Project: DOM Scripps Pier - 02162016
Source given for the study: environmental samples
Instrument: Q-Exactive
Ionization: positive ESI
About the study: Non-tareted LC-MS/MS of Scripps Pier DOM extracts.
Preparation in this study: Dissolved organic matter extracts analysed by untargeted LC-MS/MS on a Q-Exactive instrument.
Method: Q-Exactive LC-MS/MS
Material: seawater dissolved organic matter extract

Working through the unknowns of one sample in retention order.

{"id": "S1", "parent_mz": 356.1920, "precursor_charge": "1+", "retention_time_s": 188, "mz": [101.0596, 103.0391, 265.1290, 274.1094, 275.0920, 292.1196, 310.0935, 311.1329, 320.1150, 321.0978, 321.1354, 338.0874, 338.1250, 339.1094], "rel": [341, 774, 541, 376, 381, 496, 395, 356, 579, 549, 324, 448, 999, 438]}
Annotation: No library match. No confident formula. Neutral losses: C3H9NO2 to 265.1290. Small ions: 103.0391 C4H7O3+, 101.0596 C5H9O2+.

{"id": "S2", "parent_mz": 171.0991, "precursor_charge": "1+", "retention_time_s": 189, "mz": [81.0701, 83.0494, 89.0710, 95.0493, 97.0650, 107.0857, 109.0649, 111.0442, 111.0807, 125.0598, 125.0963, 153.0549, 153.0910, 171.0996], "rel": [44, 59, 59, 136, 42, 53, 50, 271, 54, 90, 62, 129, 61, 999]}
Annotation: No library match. No confident formula. Small ions: 125.0598 C7H9O2+, 111.0442 C6H7O2+, 97.0650 C6H9O+, 95.0493 C6H7O+.

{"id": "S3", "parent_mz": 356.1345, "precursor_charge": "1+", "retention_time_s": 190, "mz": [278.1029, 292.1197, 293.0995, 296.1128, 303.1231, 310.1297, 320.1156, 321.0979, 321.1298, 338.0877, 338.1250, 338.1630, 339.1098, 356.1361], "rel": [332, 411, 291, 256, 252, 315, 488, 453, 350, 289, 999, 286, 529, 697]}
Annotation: Ion formula probably C16H22NO8+. A better scan would help confirm this.

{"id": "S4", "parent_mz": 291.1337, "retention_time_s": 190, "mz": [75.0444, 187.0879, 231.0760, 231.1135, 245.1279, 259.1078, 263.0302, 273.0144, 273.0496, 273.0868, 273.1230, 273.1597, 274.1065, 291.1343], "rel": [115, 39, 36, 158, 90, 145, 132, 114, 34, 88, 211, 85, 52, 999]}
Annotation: Composition C15H19N2O4+; not identified further. A better scan would help confirm this.
Peak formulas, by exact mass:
- m/z 291.1343 C15H19N2O4+ precursor
- m/z 273.1230 C15H17N2O3+
- m/z 259.1078 C14H15N2O3+
- m/z 245.1279 C14H17N2O2+
- m/z 231.1135 C13H15N2O2+
- m/z 231.0760 C12H11N2O3+
- m/z 75.0444 C3H7O2+

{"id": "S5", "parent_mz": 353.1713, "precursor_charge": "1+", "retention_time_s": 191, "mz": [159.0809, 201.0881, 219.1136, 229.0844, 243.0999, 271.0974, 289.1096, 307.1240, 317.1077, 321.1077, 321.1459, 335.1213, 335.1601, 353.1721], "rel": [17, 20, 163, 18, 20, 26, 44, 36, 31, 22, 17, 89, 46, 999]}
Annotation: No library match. No confident formula. Neutral losses: H2O to 335.1601, CH4O to 321.1459.

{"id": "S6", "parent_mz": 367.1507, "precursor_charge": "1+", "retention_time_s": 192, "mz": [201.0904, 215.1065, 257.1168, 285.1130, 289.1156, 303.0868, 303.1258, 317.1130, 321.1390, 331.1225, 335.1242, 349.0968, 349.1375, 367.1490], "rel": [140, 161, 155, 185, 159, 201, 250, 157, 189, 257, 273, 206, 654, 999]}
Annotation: Ion formula probably C17H23N2O7+. The call may need more than this one scan.
Peak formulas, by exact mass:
- m/z 367.1490 C17H23N2O7+ precursor
- m/z 335.1242 C16H19N2O6+
- m/z 317.1130 C16H17N2O5+
- m/z 303.0868 C16H15O6+
- m/z 289.1156 C12H19NO7+•
- m/z 257.1168 C16H17O3+
- m/z 215.1065 C14H15O2+
- m/z 201.0904 C13H13O2+

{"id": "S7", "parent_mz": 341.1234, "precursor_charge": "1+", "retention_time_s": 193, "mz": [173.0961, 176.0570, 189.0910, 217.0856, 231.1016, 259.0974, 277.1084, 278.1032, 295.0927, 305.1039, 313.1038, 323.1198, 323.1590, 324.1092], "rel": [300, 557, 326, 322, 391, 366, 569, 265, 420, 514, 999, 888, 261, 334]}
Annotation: Reads as calcium adduct ion (CaC10H25N2O8+).

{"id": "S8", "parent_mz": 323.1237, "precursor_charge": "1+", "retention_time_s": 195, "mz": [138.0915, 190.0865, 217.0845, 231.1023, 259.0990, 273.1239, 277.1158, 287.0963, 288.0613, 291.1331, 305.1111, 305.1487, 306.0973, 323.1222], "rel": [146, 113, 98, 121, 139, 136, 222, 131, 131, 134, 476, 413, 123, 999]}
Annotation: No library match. No confident formula. Neutral losses: NH3 to 306.0973. Small ions: 138.0915 C8H12NO+.
